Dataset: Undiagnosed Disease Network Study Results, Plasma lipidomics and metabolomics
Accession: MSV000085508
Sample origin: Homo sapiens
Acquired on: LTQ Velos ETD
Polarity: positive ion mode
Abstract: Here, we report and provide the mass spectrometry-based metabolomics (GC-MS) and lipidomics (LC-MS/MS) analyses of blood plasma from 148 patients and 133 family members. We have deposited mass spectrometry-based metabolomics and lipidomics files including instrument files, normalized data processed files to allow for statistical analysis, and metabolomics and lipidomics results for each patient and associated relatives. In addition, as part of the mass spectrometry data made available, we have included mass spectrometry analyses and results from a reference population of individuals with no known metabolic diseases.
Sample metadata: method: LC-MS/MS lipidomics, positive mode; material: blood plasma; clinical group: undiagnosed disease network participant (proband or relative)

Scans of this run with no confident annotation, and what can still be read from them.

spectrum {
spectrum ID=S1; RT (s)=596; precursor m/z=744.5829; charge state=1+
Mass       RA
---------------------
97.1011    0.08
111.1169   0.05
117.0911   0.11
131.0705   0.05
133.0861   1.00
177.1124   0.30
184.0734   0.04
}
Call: Tentatively CCCCCCCCCCCCCCCCOCCOCCOCCOCCOCCOCCOCCOCCOCCOCCOCCO or a related isomer (C38H78O12, [M+NH4]+). Likely class: Organooxygen compounds. Confidence 0.62.
Assigned peaks: 97.1011 C7H13+ | 111.1169 C8H15+ | 117.0911 C6H13O2+ | 131.0705 C6H11O3+ | 133.0861 C6H13O3+ | 177.1124 C8H17O4+
Structure candidates for C38H78O12 [M+NH4]+, most likely first: 0.62 CCCCCCCCCCCCCCCCOCCOCCOCCOCCOCCOCCOCCOCCOCCOCCOCCO | 0.38 not listed

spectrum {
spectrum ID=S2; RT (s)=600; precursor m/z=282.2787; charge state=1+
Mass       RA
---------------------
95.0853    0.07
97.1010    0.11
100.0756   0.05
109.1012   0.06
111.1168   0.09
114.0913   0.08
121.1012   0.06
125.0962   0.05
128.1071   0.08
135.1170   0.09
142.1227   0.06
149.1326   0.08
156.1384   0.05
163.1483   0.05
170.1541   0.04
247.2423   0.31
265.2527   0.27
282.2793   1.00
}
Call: A weak lead: FA 18:1 amide, C18H35NO, [M+H]+. Confidence 0.53.
Assigned peaks: 95.0853 C7H11+ | 97.1010 C7H13+ | 100.0756 C5H10NO+ | 109.1012 C8H13+ | 111.1168 C8H15+ | 114.0913 C6H12NO+ | 121.1012 C9H13+ | 125.0962 C8H13O+ | 128.1071 C7H14NO+ | 135.1170 C10H15+ | 142.1227 C8H16NO+ | 149.1326 C11H17+ | 156.1384 C9H18NO+ | 170.1541 C10H20NO+ | 247.2423 C18H31+ (H2O + NH3 lost) | 265.2527 C18H33O+ (NH3 lost) | 282.2793 C18H36NO+ (precursor)

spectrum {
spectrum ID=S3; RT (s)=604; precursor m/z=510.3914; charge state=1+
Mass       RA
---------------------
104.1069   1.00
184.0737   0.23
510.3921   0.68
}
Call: Likely the lipid LPC O-18:0 (C26H56NO6P, [M+H]+). Confidence 0.76.
Assigned peaks: 104.1069 C5H14NO+ | 184.0737 C5H15NO4P+ | 510.3921 C26H57NO6P+ (precursor)

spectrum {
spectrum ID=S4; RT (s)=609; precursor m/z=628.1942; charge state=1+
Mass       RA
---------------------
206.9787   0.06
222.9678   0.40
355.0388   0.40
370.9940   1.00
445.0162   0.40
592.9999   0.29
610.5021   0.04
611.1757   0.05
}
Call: Reads as siloxane background ion. This scan alone may not settle the call. Confidence 0.93.

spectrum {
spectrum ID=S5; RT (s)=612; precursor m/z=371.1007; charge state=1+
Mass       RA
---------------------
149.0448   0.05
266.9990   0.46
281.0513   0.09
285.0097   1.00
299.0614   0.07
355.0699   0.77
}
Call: Reads as siloxane background ion. This scan alone may not settle the call. Confidence 0.93.

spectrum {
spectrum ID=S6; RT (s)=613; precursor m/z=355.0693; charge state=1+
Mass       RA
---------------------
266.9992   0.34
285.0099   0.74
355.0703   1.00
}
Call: Reads as siloxane background ion. Confidence 0.95.

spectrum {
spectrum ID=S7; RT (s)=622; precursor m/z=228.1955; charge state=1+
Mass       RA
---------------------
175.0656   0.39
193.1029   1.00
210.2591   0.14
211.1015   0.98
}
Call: The ion is C13H26NO2+. This scan alone may not settle the call. Some main peaks are unassigned, so the spectrum may be mixed.

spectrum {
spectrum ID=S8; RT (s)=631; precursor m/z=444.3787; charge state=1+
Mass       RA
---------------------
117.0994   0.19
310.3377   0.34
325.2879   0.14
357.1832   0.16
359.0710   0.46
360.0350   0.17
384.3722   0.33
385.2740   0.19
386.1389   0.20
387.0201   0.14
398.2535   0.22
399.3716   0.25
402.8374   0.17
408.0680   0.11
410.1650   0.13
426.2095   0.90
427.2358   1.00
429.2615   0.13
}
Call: Reads as siloxane background ion. This scan alone may not settle the call. Confidence 0.93.

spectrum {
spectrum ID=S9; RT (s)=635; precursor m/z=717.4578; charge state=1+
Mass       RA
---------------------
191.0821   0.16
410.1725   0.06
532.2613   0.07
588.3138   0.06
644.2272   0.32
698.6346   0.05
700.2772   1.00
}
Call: Tentative composition C42H61N4O6+. This scan alone may not settle the call. Some main peaks are unassigned, so the spectrum may be mixed.

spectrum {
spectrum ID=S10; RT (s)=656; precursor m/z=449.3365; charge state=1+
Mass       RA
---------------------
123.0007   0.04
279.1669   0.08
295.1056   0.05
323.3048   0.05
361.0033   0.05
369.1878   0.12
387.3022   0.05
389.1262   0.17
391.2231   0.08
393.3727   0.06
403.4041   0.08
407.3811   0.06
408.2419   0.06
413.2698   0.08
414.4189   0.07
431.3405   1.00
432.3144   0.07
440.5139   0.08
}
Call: Tentative composition C26H45N2O4+. This scan alone may not settle the call. Some main peaks are unassigned, so the spectrum may be mixed.

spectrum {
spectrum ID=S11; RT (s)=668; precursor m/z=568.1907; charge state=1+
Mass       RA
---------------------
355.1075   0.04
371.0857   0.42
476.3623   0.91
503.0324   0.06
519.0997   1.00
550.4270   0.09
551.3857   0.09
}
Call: Reads as siloxane background ion. This scan alone may not settle the call. Confidence 0.93.

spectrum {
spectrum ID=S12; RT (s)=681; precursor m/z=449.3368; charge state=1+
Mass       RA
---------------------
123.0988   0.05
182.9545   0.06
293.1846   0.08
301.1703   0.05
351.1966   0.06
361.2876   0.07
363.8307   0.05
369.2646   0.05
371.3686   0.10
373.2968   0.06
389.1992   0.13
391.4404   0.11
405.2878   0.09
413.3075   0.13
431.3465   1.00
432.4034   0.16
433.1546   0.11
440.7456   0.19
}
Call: Tentative composition C26H45N2O4+. This scan alone may not settle the call. Some main peaks are unassigned, so the spectrum may be mixed.

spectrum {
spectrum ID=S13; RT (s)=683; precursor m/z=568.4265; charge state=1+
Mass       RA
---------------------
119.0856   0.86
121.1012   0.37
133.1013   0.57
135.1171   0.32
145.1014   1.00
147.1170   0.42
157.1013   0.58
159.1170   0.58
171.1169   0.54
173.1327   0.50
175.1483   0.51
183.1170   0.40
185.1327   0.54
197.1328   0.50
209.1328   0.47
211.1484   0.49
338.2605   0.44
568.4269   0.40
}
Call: Fragments with one fitting formula: 173.1327 C13H17+, 171.1169 C13H15+, 159.1170 C12H15+, 157.1013 C12H13+, 147.1170 C11H15+, 145.1014 C11H13+, 135.1171 C10H15+, 133.1013 C10H13+, 121.1012 C9H13+, 119.0856 C9H11+. Tentative formulas, best first: C36H59NO2P+ (score 0.15, explains 100%). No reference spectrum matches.

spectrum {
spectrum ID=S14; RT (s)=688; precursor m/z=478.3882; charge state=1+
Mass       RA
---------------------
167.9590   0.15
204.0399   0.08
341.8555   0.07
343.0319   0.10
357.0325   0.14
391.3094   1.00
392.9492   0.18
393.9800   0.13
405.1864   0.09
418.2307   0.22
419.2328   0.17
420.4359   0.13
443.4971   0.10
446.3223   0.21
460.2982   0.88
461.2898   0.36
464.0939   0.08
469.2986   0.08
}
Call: Tentative composition C29H52NO4+. Some main peaks are unassigned, so the spectrum may be mixed.

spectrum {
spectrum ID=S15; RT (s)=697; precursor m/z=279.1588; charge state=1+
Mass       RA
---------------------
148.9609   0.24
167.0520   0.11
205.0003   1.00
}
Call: Tentative composition C16H23O4+. Some main peaks are unassigned, so the spectrum may be mixed.

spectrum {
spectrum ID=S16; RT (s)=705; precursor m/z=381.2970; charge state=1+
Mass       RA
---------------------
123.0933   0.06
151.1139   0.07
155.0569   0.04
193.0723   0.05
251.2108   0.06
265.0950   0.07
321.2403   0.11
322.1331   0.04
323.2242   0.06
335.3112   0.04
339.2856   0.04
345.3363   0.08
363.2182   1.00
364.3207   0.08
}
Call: Tentative composition C21H42NaO4+. Another ion of the same compound would help confirm this. Some main peaks are unassigned, so the spectrum may be mixed.

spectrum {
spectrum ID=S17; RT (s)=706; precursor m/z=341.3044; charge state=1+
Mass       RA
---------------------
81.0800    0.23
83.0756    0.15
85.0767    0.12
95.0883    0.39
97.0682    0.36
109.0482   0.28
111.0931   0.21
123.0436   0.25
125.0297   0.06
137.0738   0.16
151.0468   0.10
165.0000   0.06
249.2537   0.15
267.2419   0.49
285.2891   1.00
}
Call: The ion is C21H41O3+. This scan alone may not settle the call. Some main peaks are unassigned, so the spectrum may be mixed.

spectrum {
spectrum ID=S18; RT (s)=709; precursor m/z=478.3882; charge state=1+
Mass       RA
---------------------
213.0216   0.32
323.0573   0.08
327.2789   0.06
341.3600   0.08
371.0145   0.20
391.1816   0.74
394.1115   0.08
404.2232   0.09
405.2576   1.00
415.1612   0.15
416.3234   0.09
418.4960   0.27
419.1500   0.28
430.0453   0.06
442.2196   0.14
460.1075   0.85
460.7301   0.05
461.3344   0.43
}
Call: Tentative composition C29H52NO4+. This scan alone may not settle the call. Some main peaks are unassigned, so the spectrum may be mixed.

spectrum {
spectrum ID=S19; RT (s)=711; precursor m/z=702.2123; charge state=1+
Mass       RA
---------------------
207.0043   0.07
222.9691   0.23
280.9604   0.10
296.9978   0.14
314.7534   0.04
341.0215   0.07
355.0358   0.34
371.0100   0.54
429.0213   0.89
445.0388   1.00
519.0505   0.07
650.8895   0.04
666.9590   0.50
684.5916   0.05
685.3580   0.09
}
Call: Reads as siloxane background ion. This scan alone may not settle the call. Confidence 0.93.

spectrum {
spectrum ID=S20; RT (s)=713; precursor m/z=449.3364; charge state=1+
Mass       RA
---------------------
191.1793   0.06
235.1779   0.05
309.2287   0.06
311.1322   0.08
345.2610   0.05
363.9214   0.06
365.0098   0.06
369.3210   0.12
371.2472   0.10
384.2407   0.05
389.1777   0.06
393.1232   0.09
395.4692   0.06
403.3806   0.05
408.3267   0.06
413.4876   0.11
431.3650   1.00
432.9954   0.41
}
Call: Tentative composition C26H45N2O4+. This scan alone may not settle the call. Some main peaks are unassigned, so the spectrum may be mixed.

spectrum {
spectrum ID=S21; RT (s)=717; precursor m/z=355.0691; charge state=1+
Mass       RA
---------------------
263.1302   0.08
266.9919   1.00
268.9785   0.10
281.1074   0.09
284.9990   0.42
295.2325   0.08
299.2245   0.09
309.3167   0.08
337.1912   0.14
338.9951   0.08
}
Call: Reads as siloxane background ion. This scan alone may not settle the call. Confidence 0.93.

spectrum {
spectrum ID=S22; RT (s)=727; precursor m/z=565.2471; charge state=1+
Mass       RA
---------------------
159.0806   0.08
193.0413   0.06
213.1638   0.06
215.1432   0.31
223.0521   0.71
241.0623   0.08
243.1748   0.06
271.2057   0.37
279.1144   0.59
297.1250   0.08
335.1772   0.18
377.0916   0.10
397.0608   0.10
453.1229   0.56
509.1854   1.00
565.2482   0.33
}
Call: Tentative composition C29H43O7P2+. Confidence 0.58.
Assigned peaks: 159.0806 C11H11O+ | 213.1638 C16H21+ | 215.1432 C15H19O+ | 223.0521 C11H12O3P+ | 241.0623 C11H14O4P+ | 243.1748 C17H23O+ | 271.2057 C19H27O+ | 279.1144 C15H20O3P+ | 297.1250 C15H22O4P+ | 335.1772 C19H28O3P+ | 377.0916 C15H23O7P2+ | 397.0608 C17H19O7P2+ | 453.1229 C21H27O7P2+ | 509.1854 C25H35O7P2+ (C4H8 lost) | 565.2482 C29H43O7P2+ (precursor)

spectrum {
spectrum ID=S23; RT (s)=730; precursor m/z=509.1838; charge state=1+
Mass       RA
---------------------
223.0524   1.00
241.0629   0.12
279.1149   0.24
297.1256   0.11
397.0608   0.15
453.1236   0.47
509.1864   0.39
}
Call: Reads as metal adduct ion. Confidence 0.66.

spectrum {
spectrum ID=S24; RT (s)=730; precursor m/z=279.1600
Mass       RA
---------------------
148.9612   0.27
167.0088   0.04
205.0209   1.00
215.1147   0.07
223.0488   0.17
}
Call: The ion is C16H23O4+. This scan alone may not settle the call. Some main peaks are unassigned, so the spectrum may be mixed.

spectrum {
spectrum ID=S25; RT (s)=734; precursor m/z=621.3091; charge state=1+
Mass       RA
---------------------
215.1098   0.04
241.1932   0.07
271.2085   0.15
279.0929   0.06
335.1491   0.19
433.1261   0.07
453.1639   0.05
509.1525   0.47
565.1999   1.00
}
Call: The ion is C33H51O7P2+. This scan alone may not settle the call. Some main peaks are unassigned, so the spectrum may be mixed.
